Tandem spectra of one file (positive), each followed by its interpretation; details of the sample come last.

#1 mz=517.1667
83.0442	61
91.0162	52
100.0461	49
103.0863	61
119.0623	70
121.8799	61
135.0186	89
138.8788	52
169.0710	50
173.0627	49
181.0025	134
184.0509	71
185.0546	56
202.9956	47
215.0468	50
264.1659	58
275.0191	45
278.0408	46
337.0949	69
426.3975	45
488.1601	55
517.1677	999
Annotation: By mass alone: 103.0863 C4H11N2O+. Retention time: 5.2 min.

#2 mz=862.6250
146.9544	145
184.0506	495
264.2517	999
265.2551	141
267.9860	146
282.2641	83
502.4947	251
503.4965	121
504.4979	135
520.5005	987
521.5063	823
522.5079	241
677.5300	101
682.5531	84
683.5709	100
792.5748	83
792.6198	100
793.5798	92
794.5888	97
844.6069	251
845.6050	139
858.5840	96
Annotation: Composition C46H88NO13+; not identified further. A better scan would help confirm this. Retention time: 7.0 min.

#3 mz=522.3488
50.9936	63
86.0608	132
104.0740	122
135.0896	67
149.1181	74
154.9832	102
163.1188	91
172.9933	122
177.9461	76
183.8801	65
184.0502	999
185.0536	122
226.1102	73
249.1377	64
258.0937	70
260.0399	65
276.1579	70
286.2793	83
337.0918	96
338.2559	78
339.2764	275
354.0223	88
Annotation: By mass alone: 149.1181 C7H17O3+, 86.0608 C4H8NO+. Retention time: 5.6 min.

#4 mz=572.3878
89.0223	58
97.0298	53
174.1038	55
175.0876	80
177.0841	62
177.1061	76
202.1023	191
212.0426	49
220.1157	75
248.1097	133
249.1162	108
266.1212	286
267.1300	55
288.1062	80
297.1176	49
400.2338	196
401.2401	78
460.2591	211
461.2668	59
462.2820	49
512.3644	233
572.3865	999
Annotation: Precursor loses C2H4O2 to 512.3644. By mass alone: 89.0223 C3H5O3+. Retention time: 7.4 min.

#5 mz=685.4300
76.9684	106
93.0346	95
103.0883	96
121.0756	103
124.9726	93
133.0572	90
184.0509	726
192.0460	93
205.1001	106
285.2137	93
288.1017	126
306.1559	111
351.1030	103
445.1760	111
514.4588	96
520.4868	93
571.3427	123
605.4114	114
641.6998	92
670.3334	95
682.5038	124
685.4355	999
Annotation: Tentative composition C42H63NaO4P+. Another ion of the same compound would help confirm this. Retention time: 7.0 min.

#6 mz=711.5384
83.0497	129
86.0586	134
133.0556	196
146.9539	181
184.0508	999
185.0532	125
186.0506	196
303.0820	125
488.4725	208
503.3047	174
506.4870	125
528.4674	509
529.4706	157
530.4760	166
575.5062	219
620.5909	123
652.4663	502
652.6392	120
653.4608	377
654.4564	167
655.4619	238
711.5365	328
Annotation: Precursor loses C3H9N to 652.4663. By mass alone: 83.0497 C5H7O+. Retention time: 6.5 min.

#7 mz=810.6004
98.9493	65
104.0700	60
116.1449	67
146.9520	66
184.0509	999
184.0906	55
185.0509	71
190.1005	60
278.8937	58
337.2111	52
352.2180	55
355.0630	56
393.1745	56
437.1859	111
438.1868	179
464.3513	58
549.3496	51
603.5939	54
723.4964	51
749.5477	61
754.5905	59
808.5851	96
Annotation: Tentative composition C46H85NO8P+. Likely class: Glycerophospholipids. Retention time: 5.3 min.
Fragment ions: 104.0700 C4H10NO2+ | 464.3513 C24H51NO5P+ | 723.4964 C41H72O8P+ | 749.5477 C44H78O7P+

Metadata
Organism or sample type: Homo sapiens
Mass spectrometer: maXis
Preparation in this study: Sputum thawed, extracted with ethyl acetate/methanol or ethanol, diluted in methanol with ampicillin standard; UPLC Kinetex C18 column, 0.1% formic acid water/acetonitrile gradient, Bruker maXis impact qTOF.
Material: mouth rinse
Method: C18 reversed-phase, positive ESI, maXis qTOF
Data set: Cross Sectional CF Sputum Samples
